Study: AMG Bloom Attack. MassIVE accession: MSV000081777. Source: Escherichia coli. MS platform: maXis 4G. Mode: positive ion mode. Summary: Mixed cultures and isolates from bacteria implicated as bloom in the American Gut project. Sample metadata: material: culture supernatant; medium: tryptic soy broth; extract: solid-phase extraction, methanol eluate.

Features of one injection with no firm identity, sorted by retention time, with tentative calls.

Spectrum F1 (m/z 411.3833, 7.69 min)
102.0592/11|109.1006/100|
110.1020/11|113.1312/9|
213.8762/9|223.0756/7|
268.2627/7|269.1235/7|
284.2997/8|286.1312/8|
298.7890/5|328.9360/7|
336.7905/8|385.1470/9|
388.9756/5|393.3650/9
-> Ion formula C26H51O3+; adduct and structure open. A better scan would help confirm this. Confidence 0.98.
Assigned peaks: 109.1006 = C8H13+; 113.1312 = C8H17+

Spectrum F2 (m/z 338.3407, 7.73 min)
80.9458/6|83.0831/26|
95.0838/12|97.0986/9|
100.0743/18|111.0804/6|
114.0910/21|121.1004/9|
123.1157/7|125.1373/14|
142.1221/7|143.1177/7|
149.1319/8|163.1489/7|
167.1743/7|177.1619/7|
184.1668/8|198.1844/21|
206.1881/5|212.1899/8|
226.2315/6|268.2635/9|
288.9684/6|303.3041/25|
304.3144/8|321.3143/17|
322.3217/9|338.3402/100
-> Tentative composition C22H44NO+. Confidence 0.83.
Assigned peaks: 95.0838 = C7H11+; 100.0743 = C5H10NO+; 111.0804 = C7H11O+; 114.0910 = C6H12NO+; 121.1004 = C9H13+; 123.1157 = C9H15+; 142.1221 = C8H16NO+; 149.1319 = C11H17+; 163.1489 = C12H19+; 177.1619 = C13H21+; 198.1844 = C12H24NO+; 268.2635 = C17H34NO+ (C5H10 lost); 303.3041 = C22H39+ (H2O + NH3 lost); 321.3143 = C22H41O+ (NH3 lost); 338.3402 = C22H44NO+ (precursor)

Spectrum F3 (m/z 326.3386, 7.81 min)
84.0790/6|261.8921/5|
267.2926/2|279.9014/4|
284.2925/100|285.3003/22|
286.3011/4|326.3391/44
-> Likely formula C21H43NO ([M+H]+, ion C21H44NO+). Likely class: Fatty Acyls. Confidence 0.84.
Structure candidates for C21H43NO [M+H]+, most likely first: N-propan-2-yloctadecanamide, CCCCCCCCCCCCCCCCCC(=O)NC(C)C, p=0.43; none of these, p=0.57
Assigned peaks: 84.0790 = C5H10N+; 284.2925 = C18H38NO+ (C3H6 lost); 326.3391 = C21H44NO+ (precursor)

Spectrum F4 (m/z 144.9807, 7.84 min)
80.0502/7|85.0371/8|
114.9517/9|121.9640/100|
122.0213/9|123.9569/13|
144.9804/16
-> Tentative composition C2H7ClO3P+. A better scan would help confirm this. Much of the strong signal is not assigned to this ion.

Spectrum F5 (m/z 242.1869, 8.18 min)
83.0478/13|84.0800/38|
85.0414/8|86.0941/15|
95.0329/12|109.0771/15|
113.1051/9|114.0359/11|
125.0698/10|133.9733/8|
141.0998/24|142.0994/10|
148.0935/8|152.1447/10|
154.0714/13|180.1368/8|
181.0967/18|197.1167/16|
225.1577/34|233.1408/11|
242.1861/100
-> Tentative composition C12H24N3O2+. A better scan would help confirm this.

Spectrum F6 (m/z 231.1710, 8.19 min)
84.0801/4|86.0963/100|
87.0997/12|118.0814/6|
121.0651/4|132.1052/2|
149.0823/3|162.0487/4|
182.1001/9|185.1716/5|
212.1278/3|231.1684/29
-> Likely formula C11H22N2O3 ([M+H]+, ion C11H23N2O3+). Likely class: Carboxylic acids and derivatives. A better scan would help confirm this. Confidence 0.93.
Structure candidates for C11H22N2O3 [M+H]+, most likely first: CCCCNCC(=O)NC(C(=O)O)C(C)C, p=0.30; Leucylvaline, CC(C)CC(N)C(=O)NC(C(=O)O)C(C)C, p=0.11; H-Ile-Val-OH, CCC(C)C(N)C(=O)NC(C(=O)O)C(C)C, p=0.06; Valylleucine, CC(C)CC(NC(=O)C(N)C(C)C)C(=O)O, p=0.04; none of these, p=0.49
Assigned peaks: 86.0963 = C5H12N+; 231.1684 = C11H23N2O3+ (precursor)

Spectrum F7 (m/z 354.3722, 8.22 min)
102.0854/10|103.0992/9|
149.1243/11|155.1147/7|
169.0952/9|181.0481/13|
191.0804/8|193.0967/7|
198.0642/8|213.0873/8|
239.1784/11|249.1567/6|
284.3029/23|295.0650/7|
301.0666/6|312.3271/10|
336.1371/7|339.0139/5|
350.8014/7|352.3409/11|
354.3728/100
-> Tentative composition C23H48NO+. A better scan would help confirm this.

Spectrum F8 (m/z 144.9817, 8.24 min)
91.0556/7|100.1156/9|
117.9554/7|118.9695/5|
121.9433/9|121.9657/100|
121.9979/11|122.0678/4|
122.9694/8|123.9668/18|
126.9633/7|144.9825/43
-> Tentative composition C2H7ClO3P+. Much of the strong signal is not assigned to this ion.

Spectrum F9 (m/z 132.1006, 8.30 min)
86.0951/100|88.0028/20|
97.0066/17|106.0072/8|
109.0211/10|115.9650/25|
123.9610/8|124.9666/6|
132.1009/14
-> Tentatively Leucine, CC(C)CC(N)C(=O)O or a related isomer (C6H13NO2, [M+H]+). Likely class: Carboxylic acids and derivatives. Confidence 0.51.
Structure candidates for C6H13NO2 [M+H]+, most likely first: Leucine, CC(C)CC(N)C(=O)O, p=0.51; Isoleucine, CCC(C)C(N)C(=O)O, p=0.07; none of these, p=0.42
Assigned peaks: 86.0951 = C5H12N+ (CH2O2 lost); 132.1009 = C6H14NO2+ (precursor)

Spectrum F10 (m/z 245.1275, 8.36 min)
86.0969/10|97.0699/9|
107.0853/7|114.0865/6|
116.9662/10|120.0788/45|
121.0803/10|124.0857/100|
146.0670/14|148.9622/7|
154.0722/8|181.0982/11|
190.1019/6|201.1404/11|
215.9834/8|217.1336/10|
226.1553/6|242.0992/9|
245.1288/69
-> Ion formula C14H17N2O2+; adduct and structure open. A better scan would help confirm this.

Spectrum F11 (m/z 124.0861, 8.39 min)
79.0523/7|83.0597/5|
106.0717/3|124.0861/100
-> Ion formula C6H10N3+; adduct and structure open. A better scan would help confirm this.

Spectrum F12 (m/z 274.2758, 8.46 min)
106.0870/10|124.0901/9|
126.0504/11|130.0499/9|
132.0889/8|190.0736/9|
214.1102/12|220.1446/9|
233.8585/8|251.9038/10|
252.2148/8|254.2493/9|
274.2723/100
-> Tentative composition C16H36NO2+. A better scan would help confirm this.

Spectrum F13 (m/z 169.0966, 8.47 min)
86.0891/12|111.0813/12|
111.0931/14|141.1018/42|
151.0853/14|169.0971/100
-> Likely formula C8H12N2O2 ([M+H]+, ion C8H13N2O2+). Confidence 0.89.
Structure candidates for C8H12N2O2 [M+H]+, most likely first: 6-oxo-1,7-diazaspiro[4.4]nonane-1-carbaldehyde, O=CN1CCCC12CCNC2=O, p=0.28; 3-butylidenepiperazine-2,5-dione, CCCC=C1NC(=O)CNC1=O, p=0.10; 9-oxa-3,6-diazatricyclo[6.2.1.01,6]undecan-5-one, O=C1CNCC23COC(CN12)C3, p=0.04; none of these, p=0.58
Assigned peaks: 111.0813 = C7H11O+ (CH2N2O lost); 141.1018 = C7H13N2O+ (CO lost); 151.0853 = C8H11N2O+ (H2O lost); 169.0971 = C8H13N2O2+ (precursor)

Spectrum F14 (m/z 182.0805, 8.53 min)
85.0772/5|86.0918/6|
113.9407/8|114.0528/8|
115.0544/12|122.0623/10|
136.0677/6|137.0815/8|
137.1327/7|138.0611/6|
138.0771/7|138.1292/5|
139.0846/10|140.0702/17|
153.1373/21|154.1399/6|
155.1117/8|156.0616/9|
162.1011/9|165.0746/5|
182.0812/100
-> Ion formula C9H12NO3+; adduct and structure open. A better scan would help confirm this.

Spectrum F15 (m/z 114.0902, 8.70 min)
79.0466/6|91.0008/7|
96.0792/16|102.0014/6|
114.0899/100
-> Tentative composition C6H12NO+. A better scan would help confirm this.

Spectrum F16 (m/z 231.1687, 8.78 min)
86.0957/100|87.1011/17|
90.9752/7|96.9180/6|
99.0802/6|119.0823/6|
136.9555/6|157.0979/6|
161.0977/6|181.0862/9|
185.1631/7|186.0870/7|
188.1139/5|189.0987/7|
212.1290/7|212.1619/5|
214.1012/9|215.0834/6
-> Tentatively ValylIsoleucine, CCC(C)C(NC(=O)C(N)C(C)C)C(=O)O or a related isomer (C11H22N2O3, [M+H]+). A better scan would help confirm this. Confidence 0.69.
Assigned peaks: 86.0957 = C5H12N+; 99.0802 = C6H11O+; 119.0823 = C4H11N2O2+; 157.0979 = C7H13N2O2+ (C4H10O lost); 185.1631 = C10H21N2O+ (CH2O2 lost)

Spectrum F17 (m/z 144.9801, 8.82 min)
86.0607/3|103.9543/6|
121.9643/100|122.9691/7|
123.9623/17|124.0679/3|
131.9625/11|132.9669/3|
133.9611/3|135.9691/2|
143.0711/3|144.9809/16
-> Reads as inorganic or metal-containing ion. Confidence 0.80.

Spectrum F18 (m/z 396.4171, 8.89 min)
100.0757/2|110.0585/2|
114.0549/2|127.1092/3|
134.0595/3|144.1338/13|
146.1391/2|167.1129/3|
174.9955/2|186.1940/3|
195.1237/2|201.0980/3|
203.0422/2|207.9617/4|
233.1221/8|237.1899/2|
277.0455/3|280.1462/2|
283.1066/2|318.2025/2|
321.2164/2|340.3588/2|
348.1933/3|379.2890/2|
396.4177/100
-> Tentative composition C26H54NO+. A better scan would help confirm this.

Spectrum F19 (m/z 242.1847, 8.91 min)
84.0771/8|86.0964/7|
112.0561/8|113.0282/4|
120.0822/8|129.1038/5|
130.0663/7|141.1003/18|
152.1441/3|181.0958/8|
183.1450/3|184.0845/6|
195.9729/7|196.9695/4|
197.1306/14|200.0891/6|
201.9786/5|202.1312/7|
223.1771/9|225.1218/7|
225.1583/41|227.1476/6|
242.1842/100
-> Tentative composition C12H24N3O2+. A better scan would help confirm this.
